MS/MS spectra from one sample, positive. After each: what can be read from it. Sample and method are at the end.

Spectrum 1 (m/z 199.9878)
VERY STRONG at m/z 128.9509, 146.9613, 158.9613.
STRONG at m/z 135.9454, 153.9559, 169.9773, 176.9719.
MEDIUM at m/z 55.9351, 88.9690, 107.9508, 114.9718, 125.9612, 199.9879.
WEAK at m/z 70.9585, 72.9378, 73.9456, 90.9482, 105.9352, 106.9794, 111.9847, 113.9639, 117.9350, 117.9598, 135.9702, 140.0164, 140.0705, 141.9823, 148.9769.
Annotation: Reads as inorganic or metal-containing ion. Estimated probability 0.80. tR 4.1 min.

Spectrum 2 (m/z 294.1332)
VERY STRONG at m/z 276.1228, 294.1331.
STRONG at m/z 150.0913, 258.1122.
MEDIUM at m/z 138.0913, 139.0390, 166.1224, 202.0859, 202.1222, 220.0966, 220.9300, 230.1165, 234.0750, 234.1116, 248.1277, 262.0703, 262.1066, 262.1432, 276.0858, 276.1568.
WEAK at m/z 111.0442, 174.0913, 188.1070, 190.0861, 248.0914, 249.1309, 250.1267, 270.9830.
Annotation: Likely formula C15H19NO5 ([M+H]+, ion C15H20NO5+). Estimated probability 0.86. tR 4.1 min.
Assigned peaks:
- 138.0913: C8H12NO+
- 139.0390: C7H7O3+
- 150.0913: C9H12NO+
- 166.1224: C10H16NO+
- 174.0913: C11H12NO+
- 188.1070: C12H14NO+
- 190.0861: C11H12NO2+
- 202.0859: C12H12NO2+ (loss of C3H8O3)
- 202.1222: C13H16NO+ (loss of C2H4O4)
- 220.0966: C12H14NO3+ (loss of C3H6O2)
- 248.0914: C13H14NO4+ (loss of C2H6O)
- 248.1277: C14H18NO3+ (loss of CH2O2)
- 258.1122: C15H16NO3+ (loss of 2 H2O)
- 276.1228: C15H18NO4+ (loss of H2O)
- 294.1331: C15H20NO5+ precursor

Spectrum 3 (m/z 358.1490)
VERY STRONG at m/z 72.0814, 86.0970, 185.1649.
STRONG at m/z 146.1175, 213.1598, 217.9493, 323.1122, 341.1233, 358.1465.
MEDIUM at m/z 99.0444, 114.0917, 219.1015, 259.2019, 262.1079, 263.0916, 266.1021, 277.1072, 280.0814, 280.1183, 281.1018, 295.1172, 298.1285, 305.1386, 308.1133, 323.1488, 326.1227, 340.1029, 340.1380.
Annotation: Composition C16H24NO8+; not identified further. A better scan would help confirm this. Estimated probability 0.97. tR 4.2 min.
Assigned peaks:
- 99.0444: C5H7O2+
- 219.1015: C13H15O3+
- 262.1079: C14H16NO4+ (loss of C2H8O4)
- 263.0916: C14H15O5+ (loss of C2H9NO3)
- 266.1021: C13H16NO5+ (loss of C3H8O3)
- 277.1072: C15H17O5+ (loss of CH7NO3)
- 280.0814: C13H14NO6+ (loss of C3H10O2)
- 280.1183: C14H18NO5+ (loss of C2H6O3)
- 281.1018: C14H17O6+ (loss of C2H7NO2)
- 295.1172: C15H19O6+ (loss of CH5NO2)
- 298.1285: C14H20NO6+ (loss of C2H4O2)
- 308.1133: C15H18NO6+ (loss of CH6O2)
- 323.1122: C16H19O7+ (loss of H2O + NH3)
- 341.1233: C16H21O8+ (loss of NH3)
- 358.1465: C16H24NO8+ precursor

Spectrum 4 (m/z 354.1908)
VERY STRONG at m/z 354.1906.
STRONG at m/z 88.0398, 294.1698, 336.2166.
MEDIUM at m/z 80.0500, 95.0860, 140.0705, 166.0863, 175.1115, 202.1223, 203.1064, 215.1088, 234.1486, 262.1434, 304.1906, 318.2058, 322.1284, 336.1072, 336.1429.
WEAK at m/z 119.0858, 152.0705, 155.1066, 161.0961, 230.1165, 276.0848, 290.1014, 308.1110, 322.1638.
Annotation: Likely formula C18H27NO6 ([M+H]+, ion C18H28NO6+). Estimated probability 0.89. tR 4.2 min.
Assigned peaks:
- 80.0500: C5H6N+
- 88.0398: C3H6NO2+
- 95.0860: C7H11+
- 119.0858: C9H11+
- 140.0705: C7H10NO2+
- 152.0705: C8H10NO2+
- 155.1066: C9H15O2+
- 161.0961: C11H13O+
- 166.0863: C9H12NO2+
- 175.1115: C12H15O+
- 202.1223: C13H16NO+
- 203.1064: C13H15O2+
- 234.1486: C14H20NO2+
- 262.1434: C15H20NO3+ (loss of C3H8O3)
- 294.1698: C16H24NO4+ (loss of C2H4O2)
- 354.1906: C18H28NO6+ precursor
Structure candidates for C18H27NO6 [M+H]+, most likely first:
- COC(=O)CC1C(C(C)=CC=CC(C)C(=O)OC)CNC1C(=O)OC (in silico), p=14%
- other, p=86%

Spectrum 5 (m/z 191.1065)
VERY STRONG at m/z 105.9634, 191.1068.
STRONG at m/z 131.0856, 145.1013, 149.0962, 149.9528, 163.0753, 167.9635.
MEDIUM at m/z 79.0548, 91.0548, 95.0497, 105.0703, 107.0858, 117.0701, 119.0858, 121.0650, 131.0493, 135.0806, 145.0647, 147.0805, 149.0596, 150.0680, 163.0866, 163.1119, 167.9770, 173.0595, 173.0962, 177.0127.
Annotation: Composition C12H15O2+; not identified further. Estimated probability 1.00. tR 4.2 min.
Assigned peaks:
- 79.0548: C6H7+
- 91.0548: C7H7+
- 95.0497: C6H7O+ (loss of C6H8O)
- 105.0703: C8H9+ (loss of C4H6O2)
- 107.0858: C8H11+ (loss of C4H4O2)
- 117.0701: C9H9+ (loss of C3H6O2)
- 119.0858: C9H11+ (loss of C3H4O2)
- 121.0650: C8H9O+ (loss of C4H6O)
- 131.0493: C9H7O+ (loss of C3H8O)
- 131.0856: C10H11+ (loss of C2H4O2)
- 135.0806: C9H11O+ (loss of C3H4O)
- 145.0647: C10H9O+ (loss of C2H6O)
- 145.1013: C11H13+ (loss of CH2O2)
- 147.0805: C10H11O+ (loss of C2H4O)
- 149.0596: C9H9O2+ (loss of C3H6)
- 149.0962: C10H13O+ (loss of C2H2O)
- 150.0680: C9H10O2+•
- 163.0753: C10H11O2+ (loss of C2H4)
- 163.1119: C11H15O+ (loss of CO)
- 173.0962: C12H13O+ (loss of H2O)
- 191.1068: C12H15O2+ precursor

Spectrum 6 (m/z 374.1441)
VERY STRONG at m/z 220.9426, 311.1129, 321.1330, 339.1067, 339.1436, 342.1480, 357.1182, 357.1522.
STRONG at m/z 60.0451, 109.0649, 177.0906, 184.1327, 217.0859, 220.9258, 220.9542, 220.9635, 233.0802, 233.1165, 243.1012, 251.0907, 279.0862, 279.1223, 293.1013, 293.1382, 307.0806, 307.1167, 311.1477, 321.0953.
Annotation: Ion formula probably C16H24NO9+. tR 4.3 min.

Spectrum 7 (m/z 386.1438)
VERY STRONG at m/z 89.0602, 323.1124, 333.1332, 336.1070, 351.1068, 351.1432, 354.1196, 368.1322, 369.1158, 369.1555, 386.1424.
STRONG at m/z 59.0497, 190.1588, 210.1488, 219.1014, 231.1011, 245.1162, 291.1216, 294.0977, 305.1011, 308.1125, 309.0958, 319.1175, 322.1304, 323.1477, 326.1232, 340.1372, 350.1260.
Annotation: Ion formula probably C17H24NO9+. tR 4.3 min.

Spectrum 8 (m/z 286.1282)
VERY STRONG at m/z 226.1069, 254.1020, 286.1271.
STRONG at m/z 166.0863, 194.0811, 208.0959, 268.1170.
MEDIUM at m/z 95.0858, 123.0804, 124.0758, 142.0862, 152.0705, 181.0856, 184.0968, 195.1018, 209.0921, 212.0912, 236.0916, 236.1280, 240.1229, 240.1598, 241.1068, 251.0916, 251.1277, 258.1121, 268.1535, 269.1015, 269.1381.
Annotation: Mass differences fit NH3 to 269.1015, CH4O to 254.1020, CH2O2 to 240.1229, C2H4O2 to 226.1069. By mass alone: 152.0705 C8H10NO2+, 142.0862 C7H12NO2+, 124.0758 C7H10NO+, 123.0804 C8H11O+, 95.0858 C7H11+. No confident formula. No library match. tR 4.3 min.

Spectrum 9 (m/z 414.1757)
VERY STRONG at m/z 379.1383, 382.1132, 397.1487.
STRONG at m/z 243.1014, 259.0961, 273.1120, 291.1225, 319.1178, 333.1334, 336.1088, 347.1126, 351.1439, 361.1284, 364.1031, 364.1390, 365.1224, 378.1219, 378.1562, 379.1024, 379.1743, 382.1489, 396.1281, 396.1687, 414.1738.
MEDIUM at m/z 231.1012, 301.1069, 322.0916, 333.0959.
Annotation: Composition C19H28NO9+; not identified further. tR 4.5 min.

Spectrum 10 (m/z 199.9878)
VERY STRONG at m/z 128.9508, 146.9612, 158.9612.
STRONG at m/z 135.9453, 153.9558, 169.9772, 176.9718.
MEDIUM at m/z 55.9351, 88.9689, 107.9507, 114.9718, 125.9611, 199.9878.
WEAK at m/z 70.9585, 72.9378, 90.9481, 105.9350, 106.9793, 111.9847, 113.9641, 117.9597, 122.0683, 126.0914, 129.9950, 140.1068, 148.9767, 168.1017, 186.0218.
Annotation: Reads as inorganic or metal-containing ion. Estimated probability 0.80. tR 4.7 min.

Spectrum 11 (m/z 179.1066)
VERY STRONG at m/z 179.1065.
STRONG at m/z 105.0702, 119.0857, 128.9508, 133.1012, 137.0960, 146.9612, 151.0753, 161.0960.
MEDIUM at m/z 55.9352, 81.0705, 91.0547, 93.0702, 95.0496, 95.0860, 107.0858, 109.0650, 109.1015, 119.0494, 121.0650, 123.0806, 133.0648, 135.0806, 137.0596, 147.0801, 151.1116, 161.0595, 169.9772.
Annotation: Likely formula C11H14O2 ([M+H]+, ion C11H15O2+). Estimated probability 0.74. tR 4.7 min.
Assigned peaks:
- 81.0705: C6H9+ (loss of C5H6O2)
- 91.0547: C7H7+ (loss of C4H8O2)
- 93.0702: C7H9+ (loss of C4H6O2)
- 95.0496: C6H7O+ (loss of C5H8O)
- 95.0860: C7H11+ (loss of C4H4O2)
- 105.0702: C8H9+ (loss of C3H6O2)
- 107.0858: C8H11+ (loss of C3H4O2)
- 109.0650: C7H9O+ (loss of C4H6O)
- 109.1015: C8H13+ (loss of C3H2O2)
- 119.0494: C8H7O+ (loss of C3H8O)
- 119.0857: C9H11+ (loss of C2H4O2)
- 121.0650: C8H9O+ (loss of C3H6O)
- 123.0806: C8H11O+ (loss of C3H4O)
- 133.0648: C9H9O+ (loss of C2H6O)
- 133.1012: C10H13+ (loss of CH2O2)
- 135.0806: C9H11O+ (loss of C2H4O)
- 137.0596: C8H9O2+ (loss of C3H6)
- 137.0960: C9H13O+ (loss of C2H2O)
- 147.0801: C10H11O+ (loss of CH4O)
- 151.0753: C9H11O2+ (loss of C2H4)
- 151.1116: C10H15O+ (loss of CO)
- 161.0960: C11H13O+ (loss of H2O)
- 179.1065: C11H15O2+ precursor
Structure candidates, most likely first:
- Loliolide, CC1(C)CC(O)CC2(C)OC(=O)C=C12 as [M+H-H2O]+, p=19%
- 4a,7-dimethyl-6,8a-dihydro-5H-chromen-2-one, CC1=CC2OC(=O)C=CC2(C)CC1 as [M+H]+, p=4%
- other, p=77%

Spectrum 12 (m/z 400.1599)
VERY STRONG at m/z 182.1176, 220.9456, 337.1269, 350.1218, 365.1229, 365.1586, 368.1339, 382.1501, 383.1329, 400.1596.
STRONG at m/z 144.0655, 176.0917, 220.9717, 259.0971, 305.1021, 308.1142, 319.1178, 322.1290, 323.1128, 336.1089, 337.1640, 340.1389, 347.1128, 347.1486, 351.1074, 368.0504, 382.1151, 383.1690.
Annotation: Ion formula probably C18H26NO9+. A better scan would help confirm this. Estimated probability 0.84. tR 4.7 min.
Assigned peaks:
- 144.0655: C6H10NO3+
- 176.0917: C7H14NO4+
- 182.1176: C10H16NO2+
- 259.0971: C15H15O4+
- 305.1021: C16H17O6+ (loss of C2H9NO3)
- 308.1142: C15H18NO6+ (loss of C3H8O3)
- 319.1178: C17H19O6+ (loss of CH7NO3)
- 322.1290: C16H20NO6+ (loss of C2H6O3)
- 323.1128: C16H19O7+ (loss of C2H7NO2)
- 336.1089: C16H18NO7+ (loss of C2H8O2)
- 340.1389: C16H22NO7+ (loss of C2H4O2)
- 347.1128: C18H19O7+ (loss of 2 H2O + NH3)
- 351.1074: C17H19O8+ (loss of CH7NO)
- 365.1229: C18H21O8+ (loss of H2O + NH3)
- 368.1339: C17H22NO8+ (loss of CH4O)
- 382.1501: C18H24NO8+ (loss of H2O)
- 400.1596: C18H26NO9+ precursor

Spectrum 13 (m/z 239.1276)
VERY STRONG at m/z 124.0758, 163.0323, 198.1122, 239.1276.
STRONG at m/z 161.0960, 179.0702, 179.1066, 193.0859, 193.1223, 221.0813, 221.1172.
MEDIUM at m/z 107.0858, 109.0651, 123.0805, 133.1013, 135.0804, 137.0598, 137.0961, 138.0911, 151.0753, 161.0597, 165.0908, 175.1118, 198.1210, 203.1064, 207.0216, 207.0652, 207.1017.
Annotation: Likely formula C13H18O4 ([M+H]+, ion C13H19O4+). Estimated probability 0.86. tR 4.7 min.
Assigned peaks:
- 107.0858: C8H11+
- 109.0651: C7H9O+
- 123.0805: C8H11O+
- 133.1013: C10H13+
- 135.0804: C9H11O+
- 137.0598: C8H9O2+
- 137.0961: C9H13O+
- 151.0753: C9H11O2+ (loss of C4H8O2)
- 161.0597: C10H9O2+ (loss of C3H10O2)
- 161.0960: C11H13O+ (loss of C2H6O3)
- 165.0908: C10H13O2+ (loss of C3H6O2)
- 175.1118: C12H15O+ (loss of CH2O2 + H2O)
- 179.0702: C10H11O3+ (loss of C3H8O)
- 179.1066: C11H15O2+ (loss of C2H4O2)
- 193.0859: C11H13O3+ (loss of C2H6O)
- 193.1223: C12H17O2+ (loss of CH2O2)
- 203.1064: C13H15O2+ (loss of 2 H2O)
- 207.1017: C12H15O3+ (loss of CH4O)
- 221.1172: C13H17O3+ (loss of H2O)
- 239.1276: C13H19O4+ precursor

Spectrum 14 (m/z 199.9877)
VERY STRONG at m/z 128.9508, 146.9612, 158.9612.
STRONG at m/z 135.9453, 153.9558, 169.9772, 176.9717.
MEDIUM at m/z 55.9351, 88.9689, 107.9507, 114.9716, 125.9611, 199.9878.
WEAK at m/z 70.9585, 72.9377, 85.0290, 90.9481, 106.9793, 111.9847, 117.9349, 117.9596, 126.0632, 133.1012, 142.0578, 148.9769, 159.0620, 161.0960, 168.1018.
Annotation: Reads as inorganic or metal-containing ion. Estimated probability 0.80. tR 4.8 min.

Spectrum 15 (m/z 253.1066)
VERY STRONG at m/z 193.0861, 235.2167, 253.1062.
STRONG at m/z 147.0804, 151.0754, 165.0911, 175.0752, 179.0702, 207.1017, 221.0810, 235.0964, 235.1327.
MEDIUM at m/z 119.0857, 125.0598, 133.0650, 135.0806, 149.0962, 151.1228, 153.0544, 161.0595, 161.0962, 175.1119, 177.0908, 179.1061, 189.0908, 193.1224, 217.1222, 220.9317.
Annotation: Composition C13H17O5+; not identified further. Estimated probability 0.97. tR 4.9 min.
Assigned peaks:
- 119.0857: C9H11+
- 125.0598: C7H9O2+
- 133.0650: C9H9O+
- 135.0806: C9H11O+
- 147.0804: C10H11O+
- 149.0962: C10H13O+
- 151.0754: C9H11O2+
- 153.0544: C8H9O3+
- 161.0595: C10H9O2+ (loss of C3H8O3)
- 161.0962: C11H13O+ (loss of C2H4O4)
- 165.0911: C10H13O2+ (loss of C3H4O3)
- 175.0752: C11H11O2+ (loss of C2H6O3)
- 175.1119: C12H15O+ (loss of CH2O4)
- 177.0908: C11H13O2+ (loss of C2H4O3)
- 179.0702: C10H11O3+ (loss of C3H6O2)
- 179.1061: C11H15O2+ (loss of C2H2O3)
- 189.0908: C12H13O2+ (loss of CH2O2 + H2O)
- 193.0861: C11H13O3+ (loss of C2H4O2)
- 207.1017: C12H15O3+ (loss of CH2O2)
- 221.0810: C12H13O4+ (loss of CH4O)
- 235.0964: C13H15O4+ (loss of H2O)
- 253.1062: C13H17O5+ precursor

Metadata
Source given for the study: environmental samples
Preparation in this study: PPL solid-phase extraction of DOM; reversed-phase LC-MS/MS, mostly positive mode, on Orbitrap instruments (Q Exactive, Q Exactive HF, LTQ Orbitrap Elite, ID-X).
Run details: extract: PPL solid-phase extraction; material: algae extract 15% in marine DOM; method: laboratory 8
Project: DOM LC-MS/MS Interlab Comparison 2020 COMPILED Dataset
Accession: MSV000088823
